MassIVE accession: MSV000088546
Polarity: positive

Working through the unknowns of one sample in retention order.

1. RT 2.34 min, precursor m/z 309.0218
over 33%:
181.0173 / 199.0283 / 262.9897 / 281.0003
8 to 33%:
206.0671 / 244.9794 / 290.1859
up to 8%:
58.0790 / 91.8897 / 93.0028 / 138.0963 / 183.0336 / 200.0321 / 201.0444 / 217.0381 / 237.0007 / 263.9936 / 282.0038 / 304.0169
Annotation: Likely calcium adduct ion: CaC11H13N2O4S+.

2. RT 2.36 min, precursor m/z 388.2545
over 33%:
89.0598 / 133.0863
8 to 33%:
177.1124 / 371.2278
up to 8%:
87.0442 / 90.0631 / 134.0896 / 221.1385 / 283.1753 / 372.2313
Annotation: Likely Octaethylene glycol, OCCOCCOCCOCCOCCOCCOCCOCCO (C16H34O9, [M+NH4]+).
Chance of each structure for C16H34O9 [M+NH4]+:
Octaethylene glycol, OCCOCCOCCOCCOCCOCCOCCOCCO 0.90
not listed 0.10
Peak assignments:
89.0598 C4H9O2+ (*CCOCCO)
133.0863 C6H13O3+ (*CCOCCOCCO)
177.1124 C8H17O4+ (*CCOCCOCCOCCO)
371.2278 C16H35O9+

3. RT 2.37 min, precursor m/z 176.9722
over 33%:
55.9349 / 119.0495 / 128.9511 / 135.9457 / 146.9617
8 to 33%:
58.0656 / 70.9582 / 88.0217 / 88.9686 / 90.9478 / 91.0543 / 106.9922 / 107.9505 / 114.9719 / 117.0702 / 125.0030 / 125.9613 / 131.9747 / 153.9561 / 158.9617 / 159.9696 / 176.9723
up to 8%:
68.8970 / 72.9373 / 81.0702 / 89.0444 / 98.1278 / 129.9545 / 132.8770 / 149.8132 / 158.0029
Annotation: Reads as inorganic or metal-containing ion.

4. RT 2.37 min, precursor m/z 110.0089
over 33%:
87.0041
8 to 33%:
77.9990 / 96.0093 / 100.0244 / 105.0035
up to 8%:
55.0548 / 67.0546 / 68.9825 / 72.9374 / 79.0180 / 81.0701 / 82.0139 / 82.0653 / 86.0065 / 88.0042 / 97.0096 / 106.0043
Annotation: Likely magnesium adduct ion: MgC3H4NO2+.

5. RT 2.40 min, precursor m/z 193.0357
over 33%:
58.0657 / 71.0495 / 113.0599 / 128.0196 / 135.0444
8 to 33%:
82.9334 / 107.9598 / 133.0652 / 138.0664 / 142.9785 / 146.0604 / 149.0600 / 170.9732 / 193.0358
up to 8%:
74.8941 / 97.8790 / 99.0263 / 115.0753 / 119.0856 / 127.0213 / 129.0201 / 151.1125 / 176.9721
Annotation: Low-mass fragments fit 113.0599 C6H9O2+, 71.0495 C4H7O+.

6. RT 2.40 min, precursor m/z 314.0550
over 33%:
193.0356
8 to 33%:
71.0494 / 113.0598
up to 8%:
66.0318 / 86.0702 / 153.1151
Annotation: Low-mass fragments fit 113.0598 C6H9O2+, 71.0494 C4H7O+.

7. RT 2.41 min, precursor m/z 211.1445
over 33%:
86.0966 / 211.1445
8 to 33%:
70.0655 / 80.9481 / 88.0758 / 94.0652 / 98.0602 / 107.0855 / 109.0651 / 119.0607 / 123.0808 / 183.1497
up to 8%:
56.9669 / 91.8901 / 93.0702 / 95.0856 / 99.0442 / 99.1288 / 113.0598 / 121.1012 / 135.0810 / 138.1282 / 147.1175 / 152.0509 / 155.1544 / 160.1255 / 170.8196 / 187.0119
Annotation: Likely Cyclo(proline-leucine), CC(C)CC1NC(=O)C2CCCN2C1=O or a close isomer (C11H18N2O2, [M+H]+).
Chance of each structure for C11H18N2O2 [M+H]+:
Cyclo(proline-leucine), CC(C)CC1NC(=O)C2CCCN2C1=O 0.48
CC(C)CC1C(=O)NC2CCCN2C1=O 0.03
not listed 0.49
Peak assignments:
70.0655 C4H8N+
86.0966 C5H12N+
88.0758 C4H10NO+
93.0702 C7H9+
94.0652 C6H8N+
95.0856 C7H11+
98.0602 C5H8NO+
99.0442 C5H7O2+
107.0855 C8H11+
109.0651 C7H9O+
113.0598 C6H9O2+
121.1012 C9H13+
123.0808 C8H11O+
135.0810 C9H11O+
138.1282 C9H16N+
155.1544 C9H19N2+
183.1497 C10H19N2O+
211.1445 precursor

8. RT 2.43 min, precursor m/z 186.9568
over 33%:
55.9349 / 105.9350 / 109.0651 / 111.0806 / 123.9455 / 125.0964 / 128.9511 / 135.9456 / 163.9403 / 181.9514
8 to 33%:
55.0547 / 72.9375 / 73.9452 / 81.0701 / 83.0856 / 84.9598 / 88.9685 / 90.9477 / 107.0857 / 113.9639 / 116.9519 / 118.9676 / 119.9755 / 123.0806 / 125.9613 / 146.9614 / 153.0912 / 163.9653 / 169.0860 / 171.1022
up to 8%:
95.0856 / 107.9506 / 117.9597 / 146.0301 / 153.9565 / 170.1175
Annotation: Reads as inorganic or metal-containing ion. This scan alone may not settle the call.

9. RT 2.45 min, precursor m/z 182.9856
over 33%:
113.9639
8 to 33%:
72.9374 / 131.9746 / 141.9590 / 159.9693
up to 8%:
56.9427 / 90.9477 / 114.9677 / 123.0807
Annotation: Reads as inorganic or metal-containing ion.

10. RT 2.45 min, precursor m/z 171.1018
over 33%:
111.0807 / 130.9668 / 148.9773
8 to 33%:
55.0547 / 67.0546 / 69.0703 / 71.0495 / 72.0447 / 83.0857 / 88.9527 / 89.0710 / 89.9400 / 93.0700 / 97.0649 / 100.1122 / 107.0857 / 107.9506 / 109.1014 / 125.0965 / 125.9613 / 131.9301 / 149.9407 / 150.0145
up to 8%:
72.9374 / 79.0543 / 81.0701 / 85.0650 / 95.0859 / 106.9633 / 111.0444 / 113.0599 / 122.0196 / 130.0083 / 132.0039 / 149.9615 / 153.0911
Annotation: Ion C9H15O3+, likely [M+H]+ of C9H14O3; structure open. Some main peaks are unassigned, so the spectrum may be mixed.

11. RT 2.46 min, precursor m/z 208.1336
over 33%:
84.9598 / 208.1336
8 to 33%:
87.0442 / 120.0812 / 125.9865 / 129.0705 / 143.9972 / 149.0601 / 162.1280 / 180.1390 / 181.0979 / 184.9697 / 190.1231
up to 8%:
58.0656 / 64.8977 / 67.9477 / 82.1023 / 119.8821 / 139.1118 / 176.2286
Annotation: Ion formula C12H18NO2+; adduct and structure open. This scan alone may not settle the call. Some main peaks are unassigned, so the spectrum may be mixed.

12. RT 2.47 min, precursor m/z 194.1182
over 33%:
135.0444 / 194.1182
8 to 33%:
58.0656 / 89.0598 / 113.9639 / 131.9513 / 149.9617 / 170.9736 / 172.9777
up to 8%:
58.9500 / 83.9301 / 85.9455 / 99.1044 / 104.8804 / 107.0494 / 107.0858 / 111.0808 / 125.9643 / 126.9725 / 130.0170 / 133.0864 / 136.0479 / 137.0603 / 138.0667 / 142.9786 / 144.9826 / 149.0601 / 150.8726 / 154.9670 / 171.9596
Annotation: Best ion formula, uncertain: C11H16NO2+.
Chance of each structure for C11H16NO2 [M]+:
(3-carboxyphenyl)methyl-trimethylazanium, C[N+](C)(C)Cc1cccc(C(=O)O)c1 0.47
(4-carboxyphenyl)methyl-trimethylazanium, C[N+](C)(C)Cc1ccc(C(=O)O)cc1 0.05
not listed 0.48
Peak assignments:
58.0656 C3H8N+
107.0494 C7H7O+
107.0858 C8H11+
111.0808 C7H11O+
135.0444 C8H7O2+
137.0603 C8H9O2+
149.0601 C9H9O2+
194.1182 precursor

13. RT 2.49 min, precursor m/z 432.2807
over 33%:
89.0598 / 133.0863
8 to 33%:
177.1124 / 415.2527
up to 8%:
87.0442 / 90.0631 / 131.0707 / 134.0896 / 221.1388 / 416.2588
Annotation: Likely Nonaethylene glycol, OCCOCCOCCOCCOCCOCCOCCOCCOCCO (C18H38O10, [M+NH4]+). Class: Organooxygen compounds.
Chance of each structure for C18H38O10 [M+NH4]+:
Nonaethylene glycol, OCCOCCOCCOCCOCCOCCOCCOCCOCCO 0.88
not listed 0.12
Peak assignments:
87.0442 C4H7O2+
89.0598 C4H9O2+ (*CCOCCO)
133.0863 C6H13O3+ (*CCOCCOCCO)
177.1124 C8H17O4+ (*CCOCCOCCOCCO)

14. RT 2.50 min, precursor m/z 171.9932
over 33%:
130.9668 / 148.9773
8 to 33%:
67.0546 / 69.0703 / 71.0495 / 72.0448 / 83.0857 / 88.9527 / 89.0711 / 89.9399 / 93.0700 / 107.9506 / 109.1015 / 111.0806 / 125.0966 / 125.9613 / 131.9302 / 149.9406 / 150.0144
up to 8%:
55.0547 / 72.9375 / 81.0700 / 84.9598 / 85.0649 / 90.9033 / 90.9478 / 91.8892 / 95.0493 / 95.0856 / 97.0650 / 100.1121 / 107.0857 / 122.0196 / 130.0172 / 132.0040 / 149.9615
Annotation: Reads as inorganic or metal-containing ion.

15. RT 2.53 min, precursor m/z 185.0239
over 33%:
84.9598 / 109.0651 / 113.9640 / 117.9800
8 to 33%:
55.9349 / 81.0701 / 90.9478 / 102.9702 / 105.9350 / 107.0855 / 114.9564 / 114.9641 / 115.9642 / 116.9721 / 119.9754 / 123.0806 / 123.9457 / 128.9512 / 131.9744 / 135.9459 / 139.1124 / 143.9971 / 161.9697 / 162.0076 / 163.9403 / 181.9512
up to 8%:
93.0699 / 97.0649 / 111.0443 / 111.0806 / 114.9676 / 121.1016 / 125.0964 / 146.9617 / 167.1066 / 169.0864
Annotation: Reads as inorganic or metal-containing ion.

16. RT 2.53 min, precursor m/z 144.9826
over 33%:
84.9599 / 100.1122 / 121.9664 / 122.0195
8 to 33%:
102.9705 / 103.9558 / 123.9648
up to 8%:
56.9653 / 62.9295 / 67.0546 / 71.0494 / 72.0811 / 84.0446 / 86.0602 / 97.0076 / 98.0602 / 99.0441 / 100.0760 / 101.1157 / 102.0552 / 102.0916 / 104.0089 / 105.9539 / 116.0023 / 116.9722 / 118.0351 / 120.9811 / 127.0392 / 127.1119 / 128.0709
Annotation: Reads as inorganic or metal-containing ion.
